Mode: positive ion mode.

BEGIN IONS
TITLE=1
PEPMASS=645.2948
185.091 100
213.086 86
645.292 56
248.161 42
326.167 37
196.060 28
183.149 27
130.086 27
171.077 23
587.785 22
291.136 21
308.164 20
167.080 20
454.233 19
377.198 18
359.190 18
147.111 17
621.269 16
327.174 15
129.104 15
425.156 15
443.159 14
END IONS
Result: Small ions: 147.111 C6H15N2O2+, 130.086 C6H12NO2+. tR 1.6 min.

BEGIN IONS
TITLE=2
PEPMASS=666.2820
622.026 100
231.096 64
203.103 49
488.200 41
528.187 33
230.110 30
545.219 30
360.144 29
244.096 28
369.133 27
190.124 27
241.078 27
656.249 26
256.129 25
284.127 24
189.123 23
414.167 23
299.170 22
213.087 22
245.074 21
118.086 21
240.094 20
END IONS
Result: Small ions: 118.086 C5H12NO2+. tR 2.7 min.

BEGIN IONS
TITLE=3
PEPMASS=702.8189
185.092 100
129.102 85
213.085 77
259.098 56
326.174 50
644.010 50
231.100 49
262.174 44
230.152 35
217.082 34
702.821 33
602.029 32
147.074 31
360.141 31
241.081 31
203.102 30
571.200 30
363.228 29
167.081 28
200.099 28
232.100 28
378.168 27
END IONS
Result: Unknown. tR 2.9 min.

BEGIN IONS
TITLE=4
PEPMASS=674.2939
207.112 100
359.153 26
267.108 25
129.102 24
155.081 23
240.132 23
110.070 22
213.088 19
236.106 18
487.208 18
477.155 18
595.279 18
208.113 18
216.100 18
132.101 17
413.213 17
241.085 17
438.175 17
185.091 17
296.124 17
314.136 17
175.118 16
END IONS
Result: Small ions: 129.102 C6H13N2O+, 110.070 C5H8N3+. Possible markers: 110.070 (histidine immonium). tR 3.2 min.

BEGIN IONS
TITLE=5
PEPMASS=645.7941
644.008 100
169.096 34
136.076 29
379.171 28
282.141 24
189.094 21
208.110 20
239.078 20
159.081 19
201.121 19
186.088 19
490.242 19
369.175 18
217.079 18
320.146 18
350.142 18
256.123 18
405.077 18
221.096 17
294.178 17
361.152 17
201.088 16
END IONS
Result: Small ions: 169.096 C8H13N2O2+, 136.076 C8H10NO+. Possible markers: 136.076 (tyrosine immonium). tR 3.7 min.

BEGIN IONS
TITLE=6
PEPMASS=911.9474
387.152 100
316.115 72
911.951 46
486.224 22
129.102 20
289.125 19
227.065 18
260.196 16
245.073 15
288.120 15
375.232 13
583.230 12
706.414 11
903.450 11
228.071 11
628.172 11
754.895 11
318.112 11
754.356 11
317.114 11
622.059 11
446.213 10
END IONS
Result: Small ions: 129.102 C6H13N2O+. tR 3.7 min.

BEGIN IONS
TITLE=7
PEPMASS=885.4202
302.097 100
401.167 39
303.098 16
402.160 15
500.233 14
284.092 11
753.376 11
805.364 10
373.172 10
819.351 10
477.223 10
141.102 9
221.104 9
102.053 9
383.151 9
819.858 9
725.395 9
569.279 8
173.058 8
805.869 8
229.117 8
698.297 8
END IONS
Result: Mass differences fit C5H8O4 to 753.376. Small ions: 141.102 C7H13N2O+. tR 3.8 min.

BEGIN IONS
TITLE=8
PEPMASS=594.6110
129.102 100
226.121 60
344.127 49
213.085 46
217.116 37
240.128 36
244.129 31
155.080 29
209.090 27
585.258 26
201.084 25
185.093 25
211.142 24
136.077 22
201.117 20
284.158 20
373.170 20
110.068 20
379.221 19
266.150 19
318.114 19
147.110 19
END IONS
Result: Small ions: 129.102 C6H13N2O+. tR 4.0 min.

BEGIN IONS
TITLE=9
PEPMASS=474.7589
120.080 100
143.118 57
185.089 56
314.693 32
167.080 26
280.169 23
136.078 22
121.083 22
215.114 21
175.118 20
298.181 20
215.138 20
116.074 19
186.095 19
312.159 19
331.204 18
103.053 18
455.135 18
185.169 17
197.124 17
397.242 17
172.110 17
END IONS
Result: Small ions: 143.118 C7H15N2O+, 120.080 C8H10N+. Possible markers: 120.080 (phenylalanine immonium). tR 4.2 min.

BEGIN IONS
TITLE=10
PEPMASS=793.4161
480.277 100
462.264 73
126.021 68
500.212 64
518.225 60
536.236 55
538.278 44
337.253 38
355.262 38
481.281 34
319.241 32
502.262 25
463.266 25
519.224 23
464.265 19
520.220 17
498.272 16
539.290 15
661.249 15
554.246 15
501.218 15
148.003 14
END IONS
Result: Unassigned. tR 5.1 min.

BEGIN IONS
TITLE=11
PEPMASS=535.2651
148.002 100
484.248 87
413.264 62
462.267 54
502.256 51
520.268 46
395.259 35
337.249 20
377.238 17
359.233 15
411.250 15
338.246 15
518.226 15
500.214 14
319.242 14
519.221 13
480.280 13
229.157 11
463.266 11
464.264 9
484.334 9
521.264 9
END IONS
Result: Mass differences fit C6H8O6 to 359.233. Tentative formulas, best first: C28H43N2O4S2+ (79% of fragment height). tR 5.9 min.

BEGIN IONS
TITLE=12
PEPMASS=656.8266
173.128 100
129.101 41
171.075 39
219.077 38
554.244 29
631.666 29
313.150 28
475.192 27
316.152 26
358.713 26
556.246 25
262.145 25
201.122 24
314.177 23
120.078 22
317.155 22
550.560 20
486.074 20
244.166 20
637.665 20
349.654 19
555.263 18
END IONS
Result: Small ions: 171.075 C7H11N2O3+. tR 5.9 min.

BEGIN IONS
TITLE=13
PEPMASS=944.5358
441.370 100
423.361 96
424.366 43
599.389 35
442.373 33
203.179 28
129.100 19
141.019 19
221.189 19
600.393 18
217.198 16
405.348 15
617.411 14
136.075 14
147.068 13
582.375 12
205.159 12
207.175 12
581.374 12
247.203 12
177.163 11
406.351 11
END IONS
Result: Small ions: 136.075 C8H10NO+. tR 6.9 min.

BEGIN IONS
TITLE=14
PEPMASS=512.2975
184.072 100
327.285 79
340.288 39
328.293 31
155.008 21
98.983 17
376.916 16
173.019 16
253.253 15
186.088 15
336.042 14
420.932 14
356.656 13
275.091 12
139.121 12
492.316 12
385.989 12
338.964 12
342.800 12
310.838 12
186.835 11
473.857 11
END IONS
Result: A weak lead: LPS 17:0, C23H46NO9P, [M+H]+. tR 8.9 min.

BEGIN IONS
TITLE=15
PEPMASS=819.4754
421.232 100
422.234 19
321.143 12
423.244 10
213.070 4 C17H9+
322.147 4
681.067 4
520.339 3
136.072 3
703.151 3
475.054 3
741.657 3
141.098 3
217.089 3
688.024 3
243.148 3
594.778 3
102.055 3
612.986 3
638.992 3
755.455 3
812.446 3
END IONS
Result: Tentatively Tri(butoxyethyl)phosphate, CCCCOCCOP(=O)(OCCOCCCC)OCCOCCCC (C18H39O7P, [2M+Na]+). Class: Organic phosphoric acids and derivatives. This ion alone may not settle the call. Confidence 0.53. tR 9.2 min.

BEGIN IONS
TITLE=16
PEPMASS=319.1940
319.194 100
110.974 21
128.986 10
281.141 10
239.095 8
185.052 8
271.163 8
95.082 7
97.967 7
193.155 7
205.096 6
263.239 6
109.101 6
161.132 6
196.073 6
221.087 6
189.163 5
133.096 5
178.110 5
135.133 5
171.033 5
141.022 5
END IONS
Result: Small ions: 161.132 C12H17+, 133.096 C5H13N2O2+, 109.101 C8H13+. tR 11.0 min.

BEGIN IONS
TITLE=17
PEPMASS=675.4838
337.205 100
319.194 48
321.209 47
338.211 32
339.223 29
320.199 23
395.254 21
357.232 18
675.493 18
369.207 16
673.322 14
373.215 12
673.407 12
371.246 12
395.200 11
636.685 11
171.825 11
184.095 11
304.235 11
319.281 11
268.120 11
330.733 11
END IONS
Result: Unknown. tR 11.1 min.

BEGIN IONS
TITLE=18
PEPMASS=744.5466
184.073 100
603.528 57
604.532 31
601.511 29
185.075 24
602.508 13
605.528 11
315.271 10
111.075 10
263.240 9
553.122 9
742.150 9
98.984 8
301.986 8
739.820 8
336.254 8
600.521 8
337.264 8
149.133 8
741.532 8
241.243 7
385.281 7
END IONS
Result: Mass differences fit C2H8NO4P to 603.528. tR 13.6 min.

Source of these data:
Organism: Mus musculus
Acquired on: maXis
Preparation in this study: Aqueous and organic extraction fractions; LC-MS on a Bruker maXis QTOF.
Extract: aqueous
Project: Mouse dataset
